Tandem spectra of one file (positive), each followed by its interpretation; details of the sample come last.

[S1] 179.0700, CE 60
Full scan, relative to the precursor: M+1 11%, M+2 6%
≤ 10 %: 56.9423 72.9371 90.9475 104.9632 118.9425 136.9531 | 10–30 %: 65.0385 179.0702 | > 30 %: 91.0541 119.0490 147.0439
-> Tentatively Methyl 4-hydroxycinnamate, COC(=O)C=Cc1ccc(O)cc1 (C10H10O3, [M+H]+). tR 51 s.
Annotated peaks: m/z 65.0385 C5H5+ | m/z 91.0541 C7H7+ loss of C3H4O3 | m/z 119.0490 C8H7O+ loss of C2H4O2 | m/z 147.0439 C9H7O2+ loss of CH4O | m/z 179.0702 C10H11O3+ (precursor)
Possible structures for C10H10O3 [M+H]+ (probability): Methyl 4-hydroxycinnamate, COC(=O)C=Cc1ccc(O)cc1: 51% | something else: 49%

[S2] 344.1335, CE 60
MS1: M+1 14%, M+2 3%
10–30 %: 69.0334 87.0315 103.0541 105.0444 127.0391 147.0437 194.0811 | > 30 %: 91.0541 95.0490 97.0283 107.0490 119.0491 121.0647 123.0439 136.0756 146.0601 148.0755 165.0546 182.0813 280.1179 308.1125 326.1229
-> Likely N-Fructosyl tyrosine, O=C(O)C(Cc1ccc(O)cc1)NCC1(O)OC(CO)C(O)C1O or a close isomer (C15H21NO8, [M+H]+). tR 51 s.
Annotated peaks: m/z 69.0334 C4H5O+ | m/z 91.0541 C7H7+ | m/z 95.0490 C6H7O+ | m/z 97.0283 C5H5O2+ | m/z 103.0541 C8H7+ | m/z 107.0490 C7H7O+ | m/z 119.0491 C8H7O+ | m/z 121.0647 C8H9O+ | m/z 123.0439 C7H7O2+ | m/z 127.0391 C6H7O3+ | m/z 136.0756 C8H10NO+ | m/z 146.0601 C9H8NO+ | m/z 147.0437 C9H7O2+ | m/z 148.0755 C9H10NO+ | m/z 165.0546 C9H9O3+ | m/z 182.0813 C9H12NO3+ | m/z 194.0811 C10H12NO3+ | m/z 280.1179 C14H18NO5+ loss of CH2O2 + H2O | m/z 308.1125 C15H18NO6+ loss of 2 H2O | m/z 326.1229 C15H20NO7+ loss of H2O
Possible structures for C15H21NO8 [M+H]+ (probability): N-Fructosyl tyrosine, O=C(O)C(Cc1ccc(O)cc1)NCC1(O)OC(CO)C(O)C1O: 24% | N-(1-deoxy-fructopyranos-1-yl)-tyrosine betaine, O=C(O)C(Cc1ccc(O)cc1)NCC1(O)OCC(O)C(O)C1O: 9% | O=C(O)C(Cc1ccc(O)cc1)NC1(CO)OC(CO)C(O)C1O: 3% | something else: 64%

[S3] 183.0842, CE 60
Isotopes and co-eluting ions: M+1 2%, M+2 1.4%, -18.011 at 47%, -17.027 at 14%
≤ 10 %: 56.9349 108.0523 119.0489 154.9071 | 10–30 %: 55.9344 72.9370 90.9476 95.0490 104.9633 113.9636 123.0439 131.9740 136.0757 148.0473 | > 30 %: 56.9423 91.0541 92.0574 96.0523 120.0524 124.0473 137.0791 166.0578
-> Composition C9H12NO3+; not identified further. What was isolated is the M+1 isotope of that ion. tR 52 s.

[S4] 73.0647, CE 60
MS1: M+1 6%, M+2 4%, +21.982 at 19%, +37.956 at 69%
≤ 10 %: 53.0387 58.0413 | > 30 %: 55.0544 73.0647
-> Ion C4H9O+, likely [M+H]+ of C4H8O; structure open. tR 52 s.
Annotated peaks: m/z 55.0544 C4H7+ loss of H2O | m/z 73.0647 C4H9O+ (precursor)
Possible structures for C4H8O [M+H]+ (probability): Butanone, CCC(C)=O: 30% | 2-methylpropanal, CC(C)C=O: 11% | something else: 59%

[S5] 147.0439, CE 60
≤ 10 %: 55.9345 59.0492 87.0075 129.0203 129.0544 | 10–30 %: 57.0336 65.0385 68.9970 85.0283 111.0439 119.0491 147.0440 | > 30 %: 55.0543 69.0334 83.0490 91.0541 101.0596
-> Best ion formula, uncertain: C9H7O2+. May be an in-source fragment. The spectrum may be mixed. tR 52 s.

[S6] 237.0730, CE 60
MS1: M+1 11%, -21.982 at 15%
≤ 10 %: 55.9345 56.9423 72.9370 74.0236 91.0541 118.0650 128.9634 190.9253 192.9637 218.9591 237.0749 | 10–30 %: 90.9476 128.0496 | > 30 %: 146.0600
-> Fragments with one fitting formula: 128.0496 C9H6N+, 118.0650 C8H8N+, 91.0541 C7H7+, 74.0236 C2H4NO2+. tR 52 s.

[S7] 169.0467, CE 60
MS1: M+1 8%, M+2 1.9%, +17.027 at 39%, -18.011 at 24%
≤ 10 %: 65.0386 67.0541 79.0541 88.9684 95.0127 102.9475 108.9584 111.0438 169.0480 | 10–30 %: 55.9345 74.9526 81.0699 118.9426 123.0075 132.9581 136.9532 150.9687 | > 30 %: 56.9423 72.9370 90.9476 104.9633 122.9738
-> Best ion formula, uncertain: C6H10NaO4+. Some main peaks are unassigned, so the spectrum may be mixed. tR 53 s.

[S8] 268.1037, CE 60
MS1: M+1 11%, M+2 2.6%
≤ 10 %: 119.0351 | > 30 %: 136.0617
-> [M+H]+ of C10H13N5O4, probably Adenosine, Nc1ncnc2c1ncn2C1OC(CO)C(O)C1O. tR 56 s.
Annotated peaks: m/z 119.0351 C5H3N4+ | m/z 136.0617 C5H6N5+ protonated adenine
Possible structures for C10H13N5O4 [M+H]+ (probability): Adenosine, Nc1ncnc2c1ncn2C1OC(CO)C(O)C1O: 84% | something else: 16%

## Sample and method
Acquired on: Thermo Q Exactive Orbitrap
Run details: run type: pooled QC; method: positive mode; chromatography: Reversed phase; ACQUITY UPLC BEH C18 (100 x 2.1mm,1.7um); material: Plant
Data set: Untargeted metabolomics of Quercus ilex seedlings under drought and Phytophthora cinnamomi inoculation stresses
